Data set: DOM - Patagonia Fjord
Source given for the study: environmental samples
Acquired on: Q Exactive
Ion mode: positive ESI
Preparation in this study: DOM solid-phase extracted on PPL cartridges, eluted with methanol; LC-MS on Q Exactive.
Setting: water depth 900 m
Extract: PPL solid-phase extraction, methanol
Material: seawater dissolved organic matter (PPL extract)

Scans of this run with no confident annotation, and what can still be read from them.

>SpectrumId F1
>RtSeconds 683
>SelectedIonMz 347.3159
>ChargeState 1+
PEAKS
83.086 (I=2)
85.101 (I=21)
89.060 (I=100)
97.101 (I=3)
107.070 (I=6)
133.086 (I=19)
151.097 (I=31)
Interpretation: Likely 2-[2-(2-tetradecoxyethoxy)ethoxy]ethanol, CCCCCCCCCCCCCCOCCOCCOCCO or a close isomer (C20H42O4, [M+H]+). Likely class: Organooxygen compounds. Confidence 0.72.
Ranked candidates for C20H42O4 [M+H]+: 2-[2-(2-tetradecoxyethoxy)ethoxy]ethanol, CCCCCCCCCCCCCCOCCOCCOCCO (0.72); something else (0.28)
Peak formulas, by exact mass: 85.101 C6H13+; 107.070 C4H11O3+; 151.097 C6H15O4+

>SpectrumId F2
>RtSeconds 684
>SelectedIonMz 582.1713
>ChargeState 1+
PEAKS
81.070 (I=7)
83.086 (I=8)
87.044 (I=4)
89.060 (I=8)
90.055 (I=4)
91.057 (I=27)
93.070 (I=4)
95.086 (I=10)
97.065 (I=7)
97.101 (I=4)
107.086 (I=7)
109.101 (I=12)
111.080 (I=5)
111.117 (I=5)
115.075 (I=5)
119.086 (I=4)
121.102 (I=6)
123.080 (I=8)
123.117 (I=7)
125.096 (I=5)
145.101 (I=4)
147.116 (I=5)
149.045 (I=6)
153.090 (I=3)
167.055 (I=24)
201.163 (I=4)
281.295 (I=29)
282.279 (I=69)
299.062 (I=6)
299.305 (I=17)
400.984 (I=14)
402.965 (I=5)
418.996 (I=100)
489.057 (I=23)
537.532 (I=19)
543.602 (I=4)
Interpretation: By mass alone: 123.117 C9H15+, 115.075 C6H11O2+, 111.080 C7H11O+, 109.101 C8H13+, 107.086 C8H11+, 97.065 C6H9O+, 95.086 C7H11+, 89.060 C4H9O2+, 83.086 C6H11+, 81.070 C6H9+.

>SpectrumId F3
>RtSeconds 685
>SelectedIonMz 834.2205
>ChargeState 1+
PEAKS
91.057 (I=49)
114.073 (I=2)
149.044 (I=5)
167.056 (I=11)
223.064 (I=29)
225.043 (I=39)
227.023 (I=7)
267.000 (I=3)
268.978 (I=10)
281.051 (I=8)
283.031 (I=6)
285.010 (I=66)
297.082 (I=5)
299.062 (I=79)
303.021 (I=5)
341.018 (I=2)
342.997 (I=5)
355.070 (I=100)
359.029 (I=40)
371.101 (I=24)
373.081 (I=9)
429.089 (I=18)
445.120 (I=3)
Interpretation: Reads as siloxane background ion. Confidence 0.95.

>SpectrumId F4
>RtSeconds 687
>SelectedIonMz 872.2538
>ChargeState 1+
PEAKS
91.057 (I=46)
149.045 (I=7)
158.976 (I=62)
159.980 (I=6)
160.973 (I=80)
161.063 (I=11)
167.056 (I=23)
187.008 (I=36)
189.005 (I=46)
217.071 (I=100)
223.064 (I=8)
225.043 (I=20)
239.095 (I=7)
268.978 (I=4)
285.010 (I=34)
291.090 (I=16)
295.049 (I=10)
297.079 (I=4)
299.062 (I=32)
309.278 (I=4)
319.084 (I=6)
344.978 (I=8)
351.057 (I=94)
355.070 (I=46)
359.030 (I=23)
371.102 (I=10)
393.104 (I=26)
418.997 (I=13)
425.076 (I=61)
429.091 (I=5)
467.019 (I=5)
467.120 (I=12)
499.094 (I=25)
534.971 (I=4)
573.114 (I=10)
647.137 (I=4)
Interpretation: By mass alone: 167.056 C6H7N4O2+, 149.045 C5H9O5+.

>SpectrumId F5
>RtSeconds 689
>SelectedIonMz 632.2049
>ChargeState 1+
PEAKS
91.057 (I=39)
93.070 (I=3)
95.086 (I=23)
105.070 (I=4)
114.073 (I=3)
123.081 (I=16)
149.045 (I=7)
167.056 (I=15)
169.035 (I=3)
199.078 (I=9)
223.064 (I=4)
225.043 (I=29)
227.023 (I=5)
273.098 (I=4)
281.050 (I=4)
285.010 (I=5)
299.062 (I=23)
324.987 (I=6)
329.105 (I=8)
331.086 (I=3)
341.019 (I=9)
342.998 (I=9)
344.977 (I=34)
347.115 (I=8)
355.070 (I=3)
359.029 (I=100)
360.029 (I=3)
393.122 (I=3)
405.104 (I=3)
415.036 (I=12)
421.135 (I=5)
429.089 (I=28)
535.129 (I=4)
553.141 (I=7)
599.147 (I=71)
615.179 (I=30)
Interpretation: Mass differences fit NH3 to 615.179. By mass alone: 149.045 C5H9O5+, 95.086 C7H11+.

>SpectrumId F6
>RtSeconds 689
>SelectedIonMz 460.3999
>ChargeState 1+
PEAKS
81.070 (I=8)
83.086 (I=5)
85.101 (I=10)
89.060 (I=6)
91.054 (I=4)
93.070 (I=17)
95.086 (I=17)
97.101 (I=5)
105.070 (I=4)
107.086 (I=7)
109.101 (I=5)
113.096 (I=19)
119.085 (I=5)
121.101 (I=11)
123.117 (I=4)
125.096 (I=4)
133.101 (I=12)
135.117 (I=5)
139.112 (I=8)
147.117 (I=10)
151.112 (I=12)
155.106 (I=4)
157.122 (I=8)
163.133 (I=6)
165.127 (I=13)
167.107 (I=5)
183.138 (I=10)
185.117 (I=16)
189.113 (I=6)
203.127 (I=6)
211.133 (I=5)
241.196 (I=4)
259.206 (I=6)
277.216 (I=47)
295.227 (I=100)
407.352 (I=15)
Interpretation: Tentative composition C26H54NO5+. This ion alone may not settle the call. Much of the strong signal is not assigned to this ion.

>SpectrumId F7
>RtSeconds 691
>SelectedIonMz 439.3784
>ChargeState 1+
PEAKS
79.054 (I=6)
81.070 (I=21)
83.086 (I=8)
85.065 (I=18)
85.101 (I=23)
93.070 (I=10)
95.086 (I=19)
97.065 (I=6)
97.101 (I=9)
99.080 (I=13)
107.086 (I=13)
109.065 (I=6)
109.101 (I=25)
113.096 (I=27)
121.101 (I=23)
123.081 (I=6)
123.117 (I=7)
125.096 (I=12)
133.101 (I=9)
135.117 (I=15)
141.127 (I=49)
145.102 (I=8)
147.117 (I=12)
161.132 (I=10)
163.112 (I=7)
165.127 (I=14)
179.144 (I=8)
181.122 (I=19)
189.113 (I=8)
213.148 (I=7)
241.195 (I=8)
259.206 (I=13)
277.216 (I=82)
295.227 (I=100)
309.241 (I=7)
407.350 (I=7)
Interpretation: Tentative composition C27H51O4+. Confidence 0.65.
Peak formulas, by exact mass: 79.054 C6H7+; 81.070 C6H9+; 83.086 C6H11+; 85.065 C5H9O+; 85.101 C6H13+; 93.070 C7H9+; 95.086 C7H11+; 97.065 C6H9O+; 97.101 C7H13+; 99.080 C6H11O+; 107.086 C8H11+; 109.065 C7H9O+; 109.101 C8H13+; 113.096 C7H13O+; 123.117 C9H15+; 125.096 C8H13O+; 133.101 C10H13+; 135.117 C10H15+; 141.127 C9H17O+; 145.102 C11H13+; 147.117 C11H15+; 161.132 C12H17+; 163.112 C11H15O+; 165.127 C11H17O+; 181.122 C11H17O2+; 189.113 C9H17O4+; 213.148 C12H21O3+; 241.195 C18H25+; 295.227 C18H31O3+

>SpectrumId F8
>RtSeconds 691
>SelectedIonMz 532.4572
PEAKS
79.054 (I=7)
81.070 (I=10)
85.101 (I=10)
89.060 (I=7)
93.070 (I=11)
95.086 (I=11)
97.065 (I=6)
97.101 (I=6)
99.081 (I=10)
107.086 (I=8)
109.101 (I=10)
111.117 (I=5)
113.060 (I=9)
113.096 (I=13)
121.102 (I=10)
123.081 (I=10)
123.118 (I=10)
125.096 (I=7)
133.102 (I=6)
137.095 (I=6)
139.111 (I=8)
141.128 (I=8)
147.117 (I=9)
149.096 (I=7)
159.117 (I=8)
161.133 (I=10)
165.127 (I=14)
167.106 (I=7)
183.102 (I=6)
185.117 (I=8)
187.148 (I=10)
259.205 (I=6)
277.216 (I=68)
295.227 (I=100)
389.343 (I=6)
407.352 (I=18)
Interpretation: Formula candidates: C30H62NO6+ 0.61. The first would be C30H58O6 as [M+NH4]+. Under C30H62NO6+: fragment formulas: 277.216 C18H29O2+, 259.205 C18H27O+, 187.148 C14H19+, 185.117 C10H17O3+, 183.102 C10H15O3+, 167.106 C10H15O2+, 165.127 C11H17O+, 161.133 C12H17+, 159.117 C12H15+, 149.096 C10H13O+, 147.117 C11H15+, 141.128 C9H17O+, 139.111 C9H15O+, 137.095 C9H13O+, 133.102 C10H13+, 125.096 C8H13O+, 123.118 C9H15+, 113.096 C7H13O+, 113.060 C6H9O2+, 111.117 C8H15+, 109.101 C8H13+, 107.086 C8H11+, 99.081 C6H11O+, 97.101 C7H13+, 97.065 C6H9O+, 95.086 C7H11+, 93.070 C7H9+, 85.101 C6H13+, 81.070 C6H9+, 79.054 C6H7+.

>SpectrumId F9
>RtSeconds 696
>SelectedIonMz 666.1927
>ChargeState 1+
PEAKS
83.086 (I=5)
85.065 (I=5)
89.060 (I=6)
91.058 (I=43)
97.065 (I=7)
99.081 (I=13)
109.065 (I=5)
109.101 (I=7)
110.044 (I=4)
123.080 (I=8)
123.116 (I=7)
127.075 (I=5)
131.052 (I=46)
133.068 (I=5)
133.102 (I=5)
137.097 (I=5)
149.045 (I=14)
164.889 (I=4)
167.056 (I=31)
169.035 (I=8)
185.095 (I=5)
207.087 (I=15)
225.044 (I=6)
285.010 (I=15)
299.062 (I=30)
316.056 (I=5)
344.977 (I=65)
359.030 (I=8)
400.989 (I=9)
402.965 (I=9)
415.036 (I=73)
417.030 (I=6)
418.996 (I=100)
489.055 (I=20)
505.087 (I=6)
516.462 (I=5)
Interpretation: By mass alone: 149.045 C5H9O5+, 123.116 C9H15+, 109.101 C8H13+, 109.065 C7H9O+, 99.081 C6H11O+, 97.065 C6H9O+, 89.060 C4H9O2+, 85.065 C5H9O+, 83.086 C6H11+.

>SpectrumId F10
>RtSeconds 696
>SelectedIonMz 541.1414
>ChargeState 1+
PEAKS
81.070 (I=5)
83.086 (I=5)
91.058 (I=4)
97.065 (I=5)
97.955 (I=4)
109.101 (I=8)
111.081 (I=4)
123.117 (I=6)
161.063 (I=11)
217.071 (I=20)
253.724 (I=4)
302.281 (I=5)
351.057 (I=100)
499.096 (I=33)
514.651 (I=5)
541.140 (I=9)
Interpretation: By mass alone: 123.117 C9H15+, 109.101 C8H13+.

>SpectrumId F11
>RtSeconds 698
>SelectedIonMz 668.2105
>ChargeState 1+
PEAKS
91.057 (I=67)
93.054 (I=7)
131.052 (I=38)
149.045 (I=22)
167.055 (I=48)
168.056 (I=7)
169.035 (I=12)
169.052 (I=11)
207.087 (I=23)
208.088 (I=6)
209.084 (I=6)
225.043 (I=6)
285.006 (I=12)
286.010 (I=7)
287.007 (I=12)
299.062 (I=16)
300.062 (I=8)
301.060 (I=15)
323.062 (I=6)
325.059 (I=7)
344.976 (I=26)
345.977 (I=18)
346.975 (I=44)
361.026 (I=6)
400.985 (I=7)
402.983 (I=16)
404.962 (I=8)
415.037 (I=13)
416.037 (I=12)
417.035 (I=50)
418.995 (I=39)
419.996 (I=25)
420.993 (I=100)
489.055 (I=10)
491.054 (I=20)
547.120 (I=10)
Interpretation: By mass alone: 168.056 C10H6N3+, 149.045 C5H9O5+, 93.054 C3H9O3+.

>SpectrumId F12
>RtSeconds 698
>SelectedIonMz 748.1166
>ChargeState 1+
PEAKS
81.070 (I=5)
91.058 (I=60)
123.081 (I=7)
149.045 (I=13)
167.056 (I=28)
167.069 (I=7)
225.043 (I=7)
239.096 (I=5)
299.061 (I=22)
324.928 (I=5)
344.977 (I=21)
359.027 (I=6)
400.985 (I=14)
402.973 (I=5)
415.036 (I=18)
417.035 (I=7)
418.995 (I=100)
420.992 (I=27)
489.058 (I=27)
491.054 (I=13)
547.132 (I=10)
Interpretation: By mass alone: 167.056 C6H7N4O2+, 149.045 C5H9O5+.

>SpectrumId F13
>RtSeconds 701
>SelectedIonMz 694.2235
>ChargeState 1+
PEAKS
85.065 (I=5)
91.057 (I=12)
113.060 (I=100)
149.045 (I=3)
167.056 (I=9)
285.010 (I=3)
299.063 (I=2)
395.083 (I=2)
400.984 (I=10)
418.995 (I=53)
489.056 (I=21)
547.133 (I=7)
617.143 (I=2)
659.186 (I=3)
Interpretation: By mass alone: 113.060 C6H9O2+, 85.065 C5H9O+.

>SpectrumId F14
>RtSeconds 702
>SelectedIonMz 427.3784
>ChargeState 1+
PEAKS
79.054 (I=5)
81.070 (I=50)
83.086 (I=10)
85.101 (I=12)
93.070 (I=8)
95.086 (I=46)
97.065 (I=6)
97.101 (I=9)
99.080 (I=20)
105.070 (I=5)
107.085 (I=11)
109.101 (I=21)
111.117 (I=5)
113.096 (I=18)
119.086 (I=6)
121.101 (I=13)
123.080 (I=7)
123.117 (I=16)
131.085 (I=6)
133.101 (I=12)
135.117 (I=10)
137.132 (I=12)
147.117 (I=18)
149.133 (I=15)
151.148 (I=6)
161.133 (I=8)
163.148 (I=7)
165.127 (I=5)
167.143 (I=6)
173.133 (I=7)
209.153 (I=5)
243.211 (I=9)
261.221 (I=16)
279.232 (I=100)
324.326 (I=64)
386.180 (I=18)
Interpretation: By mass alone: 173.133 C13H17+, 167.143 C11H19O+, 165.127 C11H17O+, 163.148 C12H19+, 161.133 C12H17+, 151.148 C11H19+, 149.133 C11H17+, 147.117 C11H15+, 137.132 C10H17+, 135.117 C10H15+, 133.101 C10H13+, 131.085 C10H11+, 123.117 C9H15+, 119.086 C9H11+, 113.096 C7H13O+, 109.101 C8H13+, 107.085 C8H11+, 105.070 C8H9+, 99.080 C6H11O+, 97.101 C7H13+, 97.065 C6H9O+, 95.086 C7H11+, 93.070 C7H9+, 85.101 C6H13+, 83.086 C6H11+, 81.070 C6H9+, 79.054 C6H7+.

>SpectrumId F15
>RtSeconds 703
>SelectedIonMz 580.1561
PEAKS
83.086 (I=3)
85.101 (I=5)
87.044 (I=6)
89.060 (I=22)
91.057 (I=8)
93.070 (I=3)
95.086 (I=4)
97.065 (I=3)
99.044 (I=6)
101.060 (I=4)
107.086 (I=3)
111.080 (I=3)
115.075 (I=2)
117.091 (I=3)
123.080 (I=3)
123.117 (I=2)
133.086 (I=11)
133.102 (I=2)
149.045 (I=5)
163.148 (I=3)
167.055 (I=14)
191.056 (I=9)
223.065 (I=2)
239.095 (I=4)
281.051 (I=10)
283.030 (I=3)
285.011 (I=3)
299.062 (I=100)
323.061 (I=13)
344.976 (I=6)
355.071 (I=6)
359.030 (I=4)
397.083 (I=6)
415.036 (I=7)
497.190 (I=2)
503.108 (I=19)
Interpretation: Reads as siloxane background ion. Confidence 0.95.

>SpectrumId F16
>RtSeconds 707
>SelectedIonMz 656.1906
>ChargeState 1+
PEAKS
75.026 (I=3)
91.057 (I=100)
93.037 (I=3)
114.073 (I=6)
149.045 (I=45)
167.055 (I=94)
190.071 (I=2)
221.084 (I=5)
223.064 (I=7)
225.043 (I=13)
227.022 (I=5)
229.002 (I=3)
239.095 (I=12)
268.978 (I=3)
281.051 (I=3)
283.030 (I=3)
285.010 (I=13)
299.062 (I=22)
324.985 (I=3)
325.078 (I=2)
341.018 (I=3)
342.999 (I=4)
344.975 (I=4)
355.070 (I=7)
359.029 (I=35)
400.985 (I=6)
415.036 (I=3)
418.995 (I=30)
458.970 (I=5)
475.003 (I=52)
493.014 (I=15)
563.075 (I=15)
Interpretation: Reads as siloxane background ion. Confidence 0.95.
